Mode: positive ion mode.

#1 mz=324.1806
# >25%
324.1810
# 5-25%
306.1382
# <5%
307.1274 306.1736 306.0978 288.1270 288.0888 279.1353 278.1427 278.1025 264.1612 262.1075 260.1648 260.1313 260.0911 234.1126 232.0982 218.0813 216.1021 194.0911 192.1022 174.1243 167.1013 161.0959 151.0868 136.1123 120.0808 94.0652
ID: Tentative composition C17H26NO5+. This scan alone may not settle the call. Elutes at 2.3 min.

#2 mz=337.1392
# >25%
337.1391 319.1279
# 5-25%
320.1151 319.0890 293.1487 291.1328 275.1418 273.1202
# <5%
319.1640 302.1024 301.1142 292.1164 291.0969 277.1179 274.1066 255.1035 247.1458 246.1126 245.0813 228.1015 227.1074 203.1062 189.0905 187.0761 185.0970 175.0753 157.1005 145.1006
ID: Tentative composition C16H21N2O6+. Elutes at 2.4 min.

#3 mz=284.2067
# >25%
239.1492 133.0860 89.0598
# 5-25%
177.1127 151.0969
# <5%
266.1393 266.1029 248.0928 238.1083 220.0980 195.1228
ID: [M+NH4]+ of C12H26O6; best candidate, uncertain: 3,6,9,12,15-Pentaoxaheptadecan-1-ol, CCOCCOCCOCCOCCOCCO. Class: Organooxygen compounds. Estimated probability 0.54. Elutes at 2.4 min.
Peak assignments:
- m/z 89.0598 C4H9O2+
- m/z 133.0860 C6H13O3+
- m/z 151.0969 C6H15O4+
- m/z 239.1492 C10H23O6+ (loss of C2H7N)
Ranked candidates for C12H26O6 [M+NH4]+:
- 3,6,9,12,15-Pentaoxaheptadecan-1-ol, CCOCCOCCOCCOCCOCCO (0.54)
- other (0.46)

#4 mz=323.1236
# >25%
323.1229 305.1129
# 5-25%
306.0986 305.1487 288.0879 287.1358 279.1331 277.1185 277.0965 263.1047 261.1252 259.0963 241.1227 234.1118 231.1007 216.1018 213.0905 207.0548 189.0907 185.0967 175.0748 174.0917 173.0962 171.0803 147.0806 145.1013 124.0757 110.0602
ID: Ion C15H19N2O6+, likely [M+H]+ of C15H18N2O6; structure open. Estimated probability 0.85. Elutes at 2.5 min.
Peak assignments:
- m/z 110.0602 C6H8NO+
- m/z 124.0757 C7H10NO+
- m/z 145.1013 C11H13+
- m/z 147.0806 C10H11O+
- m/z 171.0803 C12H11O+
- m/z 173.0962 C12H13O+
- m/z 174.0917 C11H12NO+
- m/z 175.0748 C11H11O2+
- m/z 185.0967 C13H13O+
- m/z 189.0907 C12H13O2+
- m/z 207.0548 C13H7N2O+
- m/z 213.0905 C14H13O2+
- m/z 216.1018 C13H14NO2+
- m/z 231.1007 C14H15O3+ (loss of CH4N2O3)
- m/z 234.1118 C13H16NO3+ (loss of C2H3NO3)
- m/z 277.1185 C14H17N2O4+ (loss of CH2O2)
- m/z 279.1331 C14H19N2O4+ (loss of CO2)
- m/z 305.1129 C15H17N2O5+ (loss of H2O)
- m/z 323.1229 precursor

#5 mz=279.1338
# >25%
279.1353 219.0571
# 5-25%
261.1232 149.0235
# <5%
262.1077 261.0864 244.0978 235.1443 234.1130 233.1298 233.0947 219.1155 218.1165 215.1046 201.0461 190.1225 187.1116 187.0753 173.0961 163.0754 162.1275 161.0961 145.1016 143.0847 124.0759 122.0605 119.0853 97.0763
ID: Ion formula C14H19N2O4+; adduct and structure open. This scan alone may not settle the call. Elutes at 2.5 min.

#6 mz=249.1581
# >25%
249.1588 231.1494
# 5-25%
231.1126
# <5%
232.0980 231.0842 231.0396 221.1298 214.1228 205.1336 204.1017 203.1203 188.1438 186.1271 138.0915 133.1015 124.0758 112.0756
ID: Tentative composition C12H22N2NaO2+. Another ion of the same compound would help confirm this. Elutes at 2.5 min.

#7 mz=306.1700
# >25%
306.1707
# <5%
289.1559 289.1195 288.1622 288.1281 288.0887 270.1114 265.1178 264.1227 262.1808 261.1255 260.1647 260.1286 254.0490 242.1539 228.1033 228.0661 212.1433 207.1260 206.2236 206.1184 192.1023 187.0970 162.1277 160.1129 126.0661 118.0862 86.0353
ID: Tentative composition C17H24NO4+. Elutes at 2.5 min.

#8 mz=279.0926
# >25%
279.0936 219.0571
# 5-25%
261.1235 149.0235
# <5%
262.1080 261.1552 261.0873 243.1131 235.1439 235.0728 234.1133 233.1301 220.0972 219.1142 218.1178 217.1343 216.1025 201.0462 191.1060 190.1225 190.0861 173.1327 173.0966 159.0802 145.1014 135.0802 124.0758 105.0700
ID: Tentative composition C18H16OP+. Elutes at 2.5 min.

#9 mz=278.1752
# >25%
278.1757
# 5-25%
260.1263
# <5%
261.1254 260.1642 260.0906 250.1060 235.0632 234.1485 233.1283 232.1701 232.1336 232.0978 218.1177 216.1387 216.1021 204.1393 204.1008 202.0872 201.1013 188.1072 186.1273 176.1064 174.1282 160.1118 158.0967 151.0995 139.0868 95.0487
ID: Tentative composition C16H24NO3+. Estimated probability 0.90. Elutes at 2.6 min.
Peak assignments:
- m/z 95.0487 C6H7O+
- m/z 151.0995 C9H13NO+•
- m/z 158.0967 C11H12N+
- m/z 160.1118 C11H14N+
- m/z 174.1282 C12H16N+
- m/z 176.1064 C11H14NO+
- m/z 186.1273 C13H16N+ (loss of C3H8O3)
- m/z 188.1072 C12H14NO+ (loss of C4H10O2)
- m/z 204.1393 C13H18NO+ (loss of C3H6O2)
- m/z 216.1021 C13H14NO2+ (loss of C3H10O)
- m/z 216.1387 C14H18NO+ (loss of C2H6O2)
- m/z 218.1177 C13H16NO2+ (loss of C3H8O)
- m/z 232.1336 C14H18NO2+ (loss of C2H6O)
- m/z 232.1701 C15H22NO+ (loss of CH2O2)
- m/z 234.1485 C14H20NO2+ (loss of C2H4O)
- m/z 260.1642 C16H22NO2+ (loss of H2O)
- m/z 278.1757 precursor

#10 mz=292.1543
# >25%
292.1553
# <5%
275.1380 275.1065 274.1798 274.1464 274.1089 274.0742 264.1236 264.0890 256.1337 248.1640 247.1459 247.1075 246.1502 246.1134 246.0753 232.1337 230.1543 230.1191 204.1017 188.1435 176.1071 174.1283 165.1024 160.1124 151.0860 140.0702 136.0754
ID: Ion formula C16H22NO4+; adduct and structure open. Elutes at 2.6 min.

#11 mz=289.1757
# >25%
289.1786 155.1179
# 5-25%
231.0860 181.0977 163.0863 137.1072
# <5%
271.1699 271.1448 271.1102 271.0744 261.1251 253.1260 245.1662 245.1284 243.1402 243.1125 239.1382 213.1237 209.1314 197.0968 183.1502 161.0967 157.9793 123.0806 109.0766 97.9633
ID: By mass alone: 155.1179 C8H15N2O+, 137.1072 C8H13N2+. Formula: undetermined. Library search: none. Elutes at 2.6 min.

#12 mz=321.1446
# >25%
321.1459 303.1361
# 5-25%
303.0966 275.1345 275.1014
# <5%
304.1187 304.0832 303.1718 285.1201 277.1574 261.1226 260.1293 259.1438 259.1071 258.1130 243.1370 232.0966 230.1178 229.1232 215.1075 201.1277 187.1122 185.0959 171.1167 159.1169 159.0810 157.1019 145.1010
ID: Ion formula C16H21N2O5+; adduct and structure open. This scan alone may not settle the call. Elutes at 2.6 min.

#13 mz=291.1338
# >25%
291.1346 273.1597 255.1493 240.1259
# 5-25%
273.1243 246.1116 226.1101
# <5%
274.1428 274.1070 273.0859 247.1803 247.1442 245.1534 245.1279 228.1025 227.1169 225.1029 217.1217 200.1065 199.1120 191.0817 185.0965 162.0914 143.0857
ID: Tentative composition C15H19N2O4+. Elutes at 2.6 min.

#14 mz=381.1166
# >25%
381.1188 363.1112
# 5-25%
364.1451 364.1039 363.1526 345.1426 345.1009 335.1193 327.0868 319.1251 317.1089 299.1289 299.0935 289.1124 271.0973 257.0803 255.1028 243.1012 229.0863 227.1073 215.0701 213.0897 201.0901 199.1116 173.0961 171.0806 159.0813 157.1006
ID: Tentative composition C18H21O9+. May be an in-source fragment. Elutes at 2.6 min.

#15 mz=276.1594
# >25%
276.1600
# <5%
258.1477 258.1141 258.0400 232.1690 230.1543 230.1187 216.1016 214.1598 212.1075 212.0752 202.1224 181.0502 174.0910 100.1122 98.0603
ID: Ion formula C16H22NO3+; adduct and structure open. Estimated probability 0.94. Elutes at 2.7 min.
Peak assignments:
- m/z 98.0603 C5H8NO+
- m/z 100.1122 C6H14N+
- m/z 174.0910 C11H12NO+
- m/z 202.1224 C13H16NO+ (loss of C3H6O2)
- m/z 212.1075 C14H14NO+ (loss of C2H8O2)
- m/z 214.1598 C15H20N+ (loss of CH2O3)
- m/z 216.1016 C13H14NO2+ (loss of C3H8O)
- m/z 230.1187 C14H16NO2+ (loss of C2H6O)
- m/z 230.1543 C15H20NO+ (loss of CH2O2)
- m/z 232.1690 C15H22NO+ (loss of CO2)
- m/z 276.1600 precursor
Ranked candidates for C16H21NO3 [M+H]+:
- Annotine, CC12CC34C5CCCN3CC=CC4(O)C1CC5OC2=O (0.20)
- O=C1CC2=C(CCCN3CCC4=CCC(O)CC423)CO1 (0.14)
- CCC=CC12C3CC4C5C(C)C(=O)OC5(O3)C1CCN42 (0.06)
- other (0.60)

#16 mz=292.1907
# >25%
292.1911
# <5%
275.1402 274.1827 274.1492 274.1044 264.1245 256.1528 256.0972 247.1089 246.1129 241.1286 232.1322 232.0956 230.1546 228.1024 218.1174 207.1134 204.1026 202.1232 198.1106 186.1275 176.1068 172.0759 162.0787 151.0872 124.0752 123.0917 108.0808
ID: Tentative composition C17H26NO3+. Elutes at 2.7 min.

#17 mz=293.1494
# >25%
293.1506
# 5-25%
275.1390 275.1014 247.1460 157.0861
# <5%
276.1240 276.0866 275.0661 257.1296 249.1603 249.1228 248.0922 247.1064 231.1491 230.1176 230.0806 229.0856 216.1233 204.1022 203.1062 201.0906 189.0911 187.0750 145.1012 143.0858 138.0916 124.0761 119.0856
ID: Ion formula C15H21N2O4+; adduct and structure open. This scan alone may not settle the call. Estimated probability 0.98. Elutes at 2.7 min.
Peak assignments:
- m/z 119.0856 C9H11+
- m/z 124.0761 C7H10NO+
- m/z 138.0916 C8H12NO+
- m/z 143.0858 C11H11+
- m/z 145.1012 C11H13+
- m/z 157.0861 C8H13O3+
- m/z 187.0750 C12H11O2+
- m/z 189.0911 C12H13O2+
- m/z 201.0906 C13H13O2+ (loss of C2H8N2O2)
- m/z 203.1062 C13H15O2+ (loss of C2H6N2O2)
- m/z 204.1022 C12H14NO2+ (loss of C3H7NO2)
- m/z 216.1233 C10H18NO4+ (loss of C5H3N)
- m/z 229.0856 C14H13O3+ (loss of CH8N2O)
- m/z 230.0806 C13H12NO3+ (loss of C2H9NO)
- m/z 230.1176 C14H16NO2+ (loss of CH5NO2)
- m/z 231.1491 C14H19N2O+ (loss of CH2O3)
- m/z 248.0922 C13H14NO4+ (loss of C2H7N)
- m/z 249.1228 C13H17N2O3+ (loss of C2H4O)
- m/z 249.1603 C14H21N2O2+ (loss of CO2)
- m/z 275.1390 C15H19N2O3+ (loss of H2O)
- m/z 276.1240 C15H18NO4+ (loss of NH3)
- m/z 293.1506 precursor

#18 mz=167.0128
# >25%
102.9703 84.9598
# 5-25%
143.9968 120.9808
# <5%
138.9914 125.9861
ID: Likely inorganic or metal-containing ion. Estimated probability 0.80. Elutes at 2.7 min.

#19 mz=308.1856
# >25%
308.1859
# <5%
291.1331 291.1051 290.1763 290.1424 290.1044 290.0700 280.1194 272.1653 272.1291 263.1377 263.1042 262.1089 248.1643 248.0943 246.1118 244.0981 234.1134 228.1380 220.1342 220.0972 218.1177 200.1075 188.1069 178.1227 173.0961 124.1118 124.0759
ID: Tentative composition C17H26NO4+. This scan alone may not settle the call. Elutes at 2.8 min.

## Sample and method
Source given for the study: environmental samples
Acquired on: Q Exactive
Study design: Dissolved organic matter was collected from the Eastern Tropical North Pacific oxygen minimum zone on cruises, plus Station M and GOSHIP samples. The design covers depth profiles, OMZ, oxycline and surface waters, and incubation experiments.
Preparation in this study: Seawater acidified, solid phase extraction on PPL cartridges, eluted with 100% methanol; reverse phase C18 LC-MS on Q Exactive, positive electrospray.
Sample metadata: material: dissolved organic matter from seawater (PPL extract); method: C18 reverse phase, Q Exactive, positive ESI; extract: solid phase extraction (PPL), methanol
Title: Lab ETNP 2017 and 2018
